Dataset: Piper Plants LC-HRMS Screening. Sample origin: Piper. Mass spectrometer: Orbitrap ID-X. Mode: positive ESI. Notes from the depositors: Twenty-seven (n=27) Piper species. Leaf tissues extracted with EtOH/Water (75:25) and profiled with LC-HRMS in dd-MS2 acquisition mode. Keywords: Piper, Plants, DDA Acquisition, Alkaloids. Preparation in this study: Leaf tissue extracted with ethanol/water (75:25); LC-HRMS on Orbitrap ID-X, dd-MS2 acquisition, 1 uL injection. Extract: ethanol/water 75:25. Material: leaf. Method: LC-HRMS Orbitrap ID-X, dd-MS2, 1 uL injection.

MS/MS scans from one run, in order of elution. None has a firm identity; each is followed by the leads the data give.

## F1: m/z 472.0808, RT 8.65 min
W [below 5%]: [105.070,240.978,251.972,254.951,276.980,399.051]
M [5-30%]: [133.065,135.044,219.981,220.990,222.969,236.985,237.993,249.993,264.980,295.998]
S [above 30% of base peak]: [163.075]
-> Formula candidates: C21H18N3O8S+ (score 0.08, explains 92%).

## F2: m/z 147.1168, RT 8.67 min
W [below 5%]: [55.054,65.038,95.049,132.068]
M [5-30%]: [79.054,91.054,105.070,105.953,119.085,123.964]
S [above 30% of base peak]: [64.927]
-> The ion is C11H15+. Some main peaks are unassigned, so the spectrum may be mixed.

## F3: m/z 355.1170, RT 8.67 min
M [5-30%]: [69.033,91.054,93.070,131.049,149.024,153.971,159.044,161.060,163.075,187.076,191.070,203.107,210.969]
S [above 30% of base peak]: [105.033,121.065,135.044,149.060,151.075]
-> Likely formula C20H18O6 ([M+H]+, ion C20H19O6+). (p = 0.77).
Peak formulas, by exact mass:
- 69.033 C4H5O+
- 91.054 C7H7+
- 93.070 C7H9+
- 105.033 C7H5O+
- 121.065 C8H9O+
- 131.049 C9H7O+
- 135.044 C8H7O2+
- 149.024 C8H5O3+
- 149.060 C9H9O2+
- 151.075 C9H11O2+
- 159.044 C10H7O2+
- 161.060 C10H9O2+
- 163.075 C10H11O2+
- 187.076 C12H11O2+
- 191.070 C11H11O3+
- 203.107 C13H15O2+
Possible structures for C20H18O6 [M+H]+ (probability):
- 0.38 Hinokinin, O=C1OCC(Cc2ccc3c(c2)OCO3)C1Cc1ccc2c(c1)OCO2
- 0.05 CC1C(c2ccc3c(c2)OCO3)OC2(c3ccc4c(c3)OCO4)OC12C
- 0.57 other

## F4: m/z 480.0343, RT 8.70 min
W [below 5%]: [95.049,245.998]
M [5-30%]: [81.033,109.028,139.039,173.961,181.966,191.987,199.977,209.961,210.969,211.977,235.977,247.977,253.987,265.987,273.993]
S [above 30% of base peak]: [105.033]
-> Fragments with one fitting formula: 139.039 C7H7O3+, 109.028 C6H5O2+, 81.033 C5H5O+.

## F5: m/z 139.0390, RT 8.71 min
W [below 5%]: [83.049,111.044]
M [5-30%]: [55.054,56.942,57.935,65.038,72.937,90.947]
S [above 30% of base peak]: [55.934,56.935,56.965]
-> Ion formula probably C7H7O3+. Some main peaks are unassigned, so the spectrum may be mixed.

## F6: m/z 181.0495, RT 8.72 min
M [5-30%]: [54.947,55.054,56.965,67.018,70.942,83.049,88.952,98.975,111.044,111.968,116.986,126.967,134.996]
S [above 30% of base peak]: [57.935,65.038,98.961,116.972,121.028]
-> Ion formula probably C9H9O4+. Some main peaks are unassigned, so the spectrum may be mixed.

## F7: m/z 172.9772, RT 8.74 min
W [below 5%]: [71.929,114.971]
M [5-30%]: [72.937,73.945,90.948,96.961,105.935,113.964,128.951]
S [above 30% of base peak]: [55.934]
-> Reads as inorganic or metal-containing ion. (p = 0.80)

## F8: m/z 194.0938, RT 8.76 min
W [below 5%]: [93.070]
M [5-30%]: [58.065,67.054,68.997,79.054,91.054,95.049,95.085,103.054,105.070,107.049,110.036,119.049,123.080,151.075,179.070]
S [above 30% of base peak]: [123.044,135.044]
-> Fragments with one fitting formula: 151.075 C9H11O2+, 123.080 C8H11O+, 123.044 C7H7O2+, 107.049 C7H7O+, 105.070 C8H9+, 103.054 C8H7+, 95.085 C7H11+, 95.049 C6H7O+, 91.054 C7H7+, 79.054 C6H7+, 67.054 C5H7+, 58.065 C3H8N+. Often a marker: 91.054 (benzyl or tropylium); isomers are possible.

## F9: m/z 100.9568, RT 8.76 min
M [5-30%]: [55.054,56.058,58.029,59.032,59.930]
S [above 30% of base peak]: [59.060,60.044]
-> Unassigned.

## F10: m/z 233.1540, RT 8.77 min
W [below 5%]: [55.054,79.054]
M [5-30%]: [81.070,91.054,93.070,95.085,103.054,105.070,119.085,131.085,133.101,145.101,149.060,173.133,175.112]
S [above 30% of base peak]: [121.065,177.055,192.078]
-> Ion formula probably C15H21O2+. (p = 0.90).
Peak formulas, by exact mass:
- 55.054 C4H7+
- 79.054 C6H7+
- 81.070 C6H9+
- 91.054 C7H7+
- 93.070 C7H9+
- 95.085 C7H11+
- 103.054 C8H7+
- 105.070 C8H9+
- 119.085 C9H11+
- 121.065 C8H9O+
- 131.085 C10H11+
- 133.101 C10H13+
- 145.101 C11H13+ loss of C4H8O2
- 149.060 C9H9O2+ loss of C6H12
- 173.133 C13H17+ loss of C2H4O2
- 175.112 C12H15O+ loss of C3H6O
Possible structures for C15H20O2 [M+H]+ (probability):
- 0.08 Atractylenolide II, C=C1CCCC2(C)CC3OC(=O)C(C)=C3CC12
- 0.04 Atlanticone C, CC1(C)C=C2C(=O)C(CO)=C3CCC3(C)C2C1
- 0.03 Phomophyllin A, CC1=C2OCCC2(C)C2CC(C)(C)C=C2C1=O
- 0.85 other

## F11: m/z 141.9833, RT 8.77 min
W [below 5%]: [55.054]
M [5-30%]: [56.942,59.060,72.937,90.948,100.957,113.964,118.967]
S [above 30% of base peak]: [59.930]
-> Reads as inorganic or metal-containing ion. (p = 0.80)

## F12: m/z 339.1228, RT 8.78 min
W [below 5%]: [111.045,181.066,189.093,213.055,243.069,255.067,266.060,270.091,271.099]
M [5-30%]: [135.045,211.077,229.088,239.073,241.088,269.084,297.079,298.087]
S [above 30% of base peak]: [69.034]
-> Likely formula C20H18O5 ([M+H]+, ion C20H19O5+). This scan alone may not settle the call. (p = 0.75).
Peak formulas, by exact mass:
- 69.034 C4H5O+
- 135.045 C8H7O2+

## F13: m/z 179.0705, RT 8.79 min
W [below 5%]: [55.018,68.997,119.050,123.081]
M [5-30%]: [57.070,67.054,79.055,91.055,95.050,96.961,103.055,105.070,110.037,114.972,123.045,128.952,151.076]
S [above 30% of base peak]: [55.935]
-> The ion is C10H11O3+. This scan alone may not settle the call. Some main peaks are unassigned, so the spectrum may be mixed.

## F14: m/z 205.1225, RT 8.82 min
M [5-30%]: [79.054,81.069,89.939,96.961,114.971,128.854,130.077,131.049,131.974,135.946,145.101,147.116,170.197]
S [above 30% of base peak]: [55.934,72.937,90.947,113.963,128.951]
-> Ion formula probably C13H17O2+. The call may need more than this one scan. Some main peaks are unassigned, so the spectrum may be mixed.

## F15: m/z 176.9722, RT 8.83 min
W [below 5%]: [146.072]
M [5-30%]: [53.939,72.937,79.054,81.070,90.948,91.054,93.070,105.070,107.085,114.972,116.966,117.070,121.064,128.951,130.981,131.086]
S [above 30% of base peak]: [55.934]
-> Reads as inorganic or metal-containing ion. (p = 0.80)

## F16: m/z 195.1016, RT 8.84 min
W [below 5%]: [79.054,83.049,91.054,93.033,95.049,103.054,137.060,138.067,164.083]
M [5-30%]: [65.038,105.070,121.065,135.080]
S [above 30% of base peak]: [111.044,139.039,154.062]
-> The ion is C11H15O3+. Class: Phenols. (p = 1.00).
Peak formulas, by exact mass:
- 65.038 C5H5+
- 83.049 C5H7O+
- 91.054 C7H7+
- 105.070 C8H9+ loss of C3H6O3
- 111.044 C6H7O2+ loss of C5H8O
- 121.065 C8H9O+ loss of C3H6O2
- 135.080 C9H11O+ loss of C2H4O2
- 139.039 C7H7O3+ loss of C4H8
- 154.062 C8H10O3+•

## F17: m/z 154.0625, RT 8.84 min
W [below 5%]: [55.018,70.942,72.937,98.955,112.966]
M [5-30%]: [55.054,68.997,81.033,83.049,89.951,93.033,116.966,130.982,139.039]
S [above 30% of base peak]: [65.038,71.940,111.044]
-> Fragments with one fitting formula: 139.039 C7H7O3+, 111.044 C6H7O2+, 93.033 C6H5O+, 83.049 C5H7O+, 81.033 C5H5O+, 65.038 C5H5+, 55.054 C4H7+.

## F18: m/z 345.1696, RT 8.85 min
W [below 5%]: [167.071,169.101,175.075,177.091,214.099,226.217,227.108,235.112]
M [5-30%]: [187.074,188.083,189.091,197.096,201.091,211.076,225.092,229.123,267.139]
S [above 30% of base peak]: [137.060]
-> Likely formula C20H24O5 ([M+H]+, ion C20H25O5+). (p = 0.82).
Peak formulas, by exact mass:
- 137.060 C8H9O2+
- 169.101 C13H13+
- 175.075 C11H11O2+
- 187.074 C12H11O2+
- 188.083 C12H12O2+•
- 189.091 C12H13O2+
- 197.096 C14H13O+
- 201.091 C13H13O2+
- 211.076 C14H11O2+
- 229.123 C15H17O2+
- 235.112 C17H15O+

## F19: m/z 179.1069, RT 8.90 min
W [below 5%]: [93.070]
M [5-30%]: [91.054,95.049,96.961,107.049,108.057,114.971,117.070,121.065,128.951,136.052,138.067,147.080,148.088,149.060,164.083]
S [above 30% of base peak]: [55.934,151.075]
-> Likely formula C11H14O2 ([M+H]+, ion C11H15O2+). (p = 0.75).
Peak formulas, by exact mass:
- 91.054 C7H7+ loss of C4H8O2
- 93.070 C7H9+ loss of C4H6O2
- 95.049 C6H7O+ loss of C5H8O
- 107.049 C7H7O+ loss of C4H8O
- 117.070 C9H9+ loss of C2H6O2
- 121.065 C8H9O+ loss of C3H6O
- 136.052 C8H8O2+•
- 138.067 C8H10O2+•
- 147.080 C10H11O+ loss of CH4O
- 149.060 C9H9O2+ loss of C2H6
- 151.075 C9H11O2+ loss of C2H4
Possible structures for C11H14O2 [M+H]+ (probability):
- 0.22 Methyl isoeugenol, CC=Cc1ccc(OC)c(OC)c1
- 0.78 other

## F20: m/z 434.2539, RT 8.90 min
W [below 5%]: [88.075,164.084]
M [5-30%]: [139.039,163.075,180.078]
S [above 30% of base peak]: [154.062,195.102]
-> Likely formula C24H32O6 ([M+NH4]+, ion C24H36NO6+). (p = 0.79).
Peak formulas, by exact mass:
- 139.039 C7H7O3+
- 154.062 C8H10O3+•
- 163.075 C10H11O2+
- 180.078 C10H12O3+•
- 195.102 C11H15O3+
Possible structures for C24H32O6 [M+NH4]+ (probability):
- 0.12 C=CCc1cc(OC)c(OC(C)Cc2cc(OC)c(OCC)c(OC)c2)c(OC)c1 (in silico)
- 0.88 other

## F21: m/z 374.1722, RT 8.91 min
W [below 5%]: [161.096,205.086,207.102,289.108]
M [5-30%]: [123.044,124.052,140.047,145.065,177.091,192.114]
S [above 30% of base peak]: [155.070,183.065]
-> Fragments with one fitting formula: 155.070 C8H11O3+, 123.044 C7H7O2+.

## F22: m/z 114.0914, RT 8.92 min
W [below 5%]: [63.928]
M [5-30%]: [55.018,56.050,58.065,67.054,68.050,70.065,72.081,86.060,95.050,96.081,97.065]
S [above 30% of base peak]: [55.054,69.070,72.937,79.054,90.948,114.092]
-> Likely formula C6H11NO ([M+H]+, ion C6H12NO+). (p = 0.79).
Peak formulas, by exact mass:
- 55.018 C3H3O+ loss of C3H9N
- 55.054 C4H7+ loss of C2H5NO
- 56.050 C3H6N+ loss of C3H6O
- 58.065 C3H8N+ loss of C3H4O
- 67.054 C5H7+ loss of CH5NO
- 68.050 C4H6N+ loss of C2H6O
- 69.070 C5H9+ loss of CH3NO
- 70.065 C4H8N+ loss of C2H4O
- 72.081 C4H10N+ loss of C2H2O
- 79.054 C6H7+ loss of H2O + NH3
- 86.060 C4H8NO+ loss of C2H4
- 96.081 C6H10N+ loss of H2O
- 97.065 C6H9O+ loss of NH3
- 114.092 C6H12NO+ precursor
Possible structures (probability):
- 0.12 Caprolactam, OC1=NCCCCC1 as [M+H]+
- 0.04 Aminocaproic acid, NCCCCCC(=O)O as [M+H-H2O]+
- 0.04 Leucine, CC(C)CC(N)C(=O)O as [M+H-H2O]+
- 0.03 3-iminohexan-2-one, CCCC(=N)C(C)=O as [M+H]+
- 0.77 other

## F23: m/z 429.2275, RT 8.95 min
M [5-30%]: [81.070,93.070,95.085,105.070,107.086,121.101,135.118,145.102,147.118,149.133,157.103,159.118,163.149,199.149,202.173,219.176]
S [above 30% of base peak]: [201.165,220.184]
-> Fragments with one fitting formula: 121.101 C9H13+, 107.086 C8H11+, 105.070 C8H9+, 95.085 C7H11+, 93.070 C7H9+, 81.070 C6H9+.

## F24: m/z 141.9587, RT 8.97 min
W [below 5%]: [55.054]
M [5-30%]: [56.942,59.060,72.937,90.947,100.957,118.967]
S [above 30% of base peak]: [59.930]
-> Reads as inorganic or metal-containing ion. (p = 0.80)

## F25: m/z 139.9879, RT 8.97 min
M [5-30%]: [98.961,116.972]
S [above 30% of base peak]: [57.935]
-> Reads as inorganic or metal-containing ion. (p = 0.80)
